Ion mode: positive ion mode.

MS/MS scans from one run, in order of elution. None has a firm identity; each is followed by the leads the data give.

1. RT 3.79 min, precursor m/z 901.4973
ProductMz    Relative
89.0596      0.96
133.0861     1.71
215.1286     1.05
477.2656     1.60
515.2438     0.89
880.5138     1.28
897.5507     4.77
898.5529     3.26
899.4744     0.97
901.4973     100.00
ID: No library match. No confident formula. By mass alone: 133.0861 C6H13O3+, 89.0596 C4H9O2+. Possible markers: 133.0861 (polyethylene glycol unit), 89.0596 (polyethylene glycol unit).

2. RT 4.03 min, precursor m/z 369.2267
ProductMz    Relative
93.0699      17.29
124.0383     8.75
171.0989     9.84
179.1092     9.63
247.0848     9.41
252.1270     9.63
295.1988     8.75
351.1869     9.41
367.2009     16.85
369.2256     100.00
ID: Ion formula probably C20H33O6+. Another ion of the same compound would help confirm this.

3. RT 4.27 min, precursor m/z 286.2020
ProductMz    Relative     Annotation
86.0950      9.09
95.0839      15.22
109.0995     11.59
132.0986     10.91
137.0968     10.23        C9H13O+
155.1071     100.00       C9H15O2+
157.1173     8.64
217.2020     9.77
240.1982     8.18
244.1348     13.64
ID: Ion formula probably C15H28NO4+.

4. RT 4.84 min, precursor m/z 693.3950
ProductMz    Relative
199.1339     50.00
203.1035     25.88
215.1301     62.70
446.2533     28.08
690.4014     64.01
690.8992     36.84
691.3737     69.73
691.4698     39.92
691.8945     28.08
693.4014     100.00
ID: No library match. No confident formula.

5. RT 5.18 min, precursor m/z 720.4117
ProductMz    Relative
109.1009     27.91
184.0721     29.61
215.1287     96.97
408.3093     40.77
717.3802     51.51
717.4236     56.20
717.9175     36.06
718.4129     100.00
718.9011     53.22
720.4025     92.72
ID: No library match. No confident formula. By mass alone: 109.1009 C8H13+.

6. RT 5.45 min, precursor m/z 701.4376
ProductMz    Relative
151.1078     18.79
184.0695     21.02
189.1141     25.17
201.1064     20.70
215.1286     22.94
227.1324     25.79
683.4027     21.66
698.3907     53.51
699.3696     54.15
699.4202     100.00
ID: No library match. No confident formula. By mass alone: 151.1078 C5H15N2O3+.

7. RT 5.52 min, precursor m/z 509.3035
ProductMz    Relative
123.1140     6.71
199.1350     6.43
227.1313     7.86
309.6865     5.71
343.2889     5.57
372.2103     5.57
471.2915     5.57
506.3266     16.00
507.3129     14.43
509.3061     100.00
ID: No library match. No confident formula.

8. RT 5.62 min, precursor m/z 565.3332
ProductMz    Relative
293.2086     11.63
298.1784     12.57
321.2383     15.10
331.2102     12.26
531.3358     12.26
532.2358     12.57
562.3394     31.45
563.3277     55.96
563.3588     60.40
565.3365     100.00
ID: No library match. No confident formula.

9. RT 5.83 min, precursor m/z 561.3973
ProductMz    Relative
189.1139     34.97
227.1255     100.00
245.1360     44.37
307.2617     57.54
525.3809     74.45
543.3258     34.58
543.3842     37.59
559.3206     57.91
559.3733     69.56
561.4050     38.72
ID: Ion formula probably C28H58NaO9+. This scan alone may not settle the call.

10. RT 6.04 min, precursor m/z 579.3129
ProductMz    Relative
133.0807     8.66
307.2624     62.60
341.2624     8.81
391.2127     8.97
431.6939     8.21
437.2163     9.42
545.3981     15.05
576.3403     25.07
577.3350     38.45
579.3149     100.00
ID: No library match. No confident formula.

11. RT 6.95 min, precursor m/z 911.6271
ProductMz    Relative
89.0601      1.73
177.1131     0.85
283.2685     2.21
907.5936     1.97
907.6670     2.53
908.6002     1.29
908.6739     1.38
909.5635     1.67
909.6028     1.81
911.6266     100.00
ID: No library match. No confident formula. By mass alone: 89.0601 C4H9O2+. Possible markers: 89.0601 (polyethylene glycol unit).

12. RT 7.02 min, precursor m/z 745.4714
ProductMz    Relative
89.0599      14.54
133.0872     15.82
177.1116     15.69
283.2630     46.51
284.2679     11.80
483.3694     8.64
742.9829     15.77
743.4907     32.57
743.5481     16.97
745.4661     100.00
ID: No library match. No confident formula. By mass alone: 89.0599 C4H9O2+. Possible markers: 89.0599 (polyethylene glycol unit).

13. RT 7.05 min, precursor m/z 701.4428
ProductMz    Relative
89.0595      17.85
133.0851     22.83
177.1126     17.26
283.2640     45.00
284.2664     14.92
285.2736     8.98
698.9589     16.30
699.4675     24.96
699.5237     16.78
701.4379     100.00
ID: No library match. No confident formula. By mass alone: 89.0595 C4H9O2+. Possible markers: 89.0595 (polyethylene glycol unit).

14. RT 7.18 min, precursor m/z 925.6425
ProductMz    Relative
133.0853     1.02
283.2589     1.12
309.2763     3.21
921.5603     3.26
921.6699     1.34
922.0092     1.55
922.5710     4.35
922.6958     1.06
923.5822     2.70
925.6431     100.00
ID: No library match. No confident formula.

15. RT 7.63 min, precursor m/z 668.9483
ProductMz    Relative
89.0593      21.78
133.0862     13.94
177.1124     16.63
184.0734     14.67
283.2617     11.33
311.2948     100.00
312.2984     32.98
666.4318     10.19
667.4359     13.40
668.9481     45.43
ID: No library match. No confident formula. By mass alone: 133.0862 C6H13O3+, 89.0593 C4H9O2+. Possible markers: 89.0593 (polyethylene glycol unit).
